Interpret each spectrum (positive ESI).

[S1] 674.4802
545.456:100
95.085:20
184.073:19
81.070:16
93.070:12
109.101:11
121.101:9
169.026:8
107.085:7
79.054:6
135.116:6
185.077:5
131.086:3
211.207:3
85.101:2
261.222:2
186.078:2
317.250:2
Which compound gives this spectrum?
Fragments with one fitting formula: 135.116 C10H15+, 121.101 C9H13+, 109.101 C8H13+, 107.085 C8H11+, 95.085 C7H11+, 93.070 C7H9+, 81.070 C6H9+, 79.054 C6H7+. Formula: undetermined. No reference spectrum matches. Eluted at 314 s.

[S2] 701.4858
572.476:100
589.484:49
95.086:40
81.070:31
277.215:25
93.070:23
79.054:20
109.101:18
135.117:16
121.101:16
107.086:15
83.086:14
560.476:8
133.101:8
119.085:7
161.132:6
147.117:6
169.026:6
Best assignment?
Fragments with one fitting formula: 161.132 C12H17+, 147.117 C11H15+, 135.117 C10H15+, 133.101 C10H13+, 121.101 C9H13+, 119.085 C9H11+, 109.101 C8H13+, 107.086 C8H11+, 95.086 C7H11+, 93.070 C7H9+, 83.086 C6H11+, 81.070 C6H9+, 79.054 C6H7+. Candidate ion formulas, none certain: C37H70N2O8P+, score 0.12. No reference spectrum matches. Eluted at 307 s.

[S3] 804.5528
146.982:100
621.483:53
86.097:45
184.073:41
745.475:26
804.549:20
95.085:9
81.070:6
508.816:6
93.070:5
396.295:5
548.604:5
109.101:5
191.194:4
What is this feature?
Ion formula probably C44H80NNaO8P+. Class: Glycerophospholipids. Estimated probability 0.62. Eluted at 310 s.
Annotated peaks: m/z 81.070 C6H9+; m/z 86.097 C5H12N+; m/z 93.070 C7H9+; m/z 95.085 C7H11+; m/z 109.101 C8H13+; m/z 146.982 C2H5NaO4P+; m/z 745.475 C41H71NaO8P+ (loss of C3H9N); m/z 804.549 precursor

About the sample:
Organism or sample type: Cucumis melo and Bacillus subtilis
MS platform: Q Exactive
Preparation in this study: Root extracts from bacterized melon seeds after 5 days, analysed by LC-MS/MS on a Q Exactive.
Strain: FZB42
Setting: root position: extremo
Time: 5 days
Material: seed root
Project: Bacterized roots 3
Tags: bacterial interactions
MassIVE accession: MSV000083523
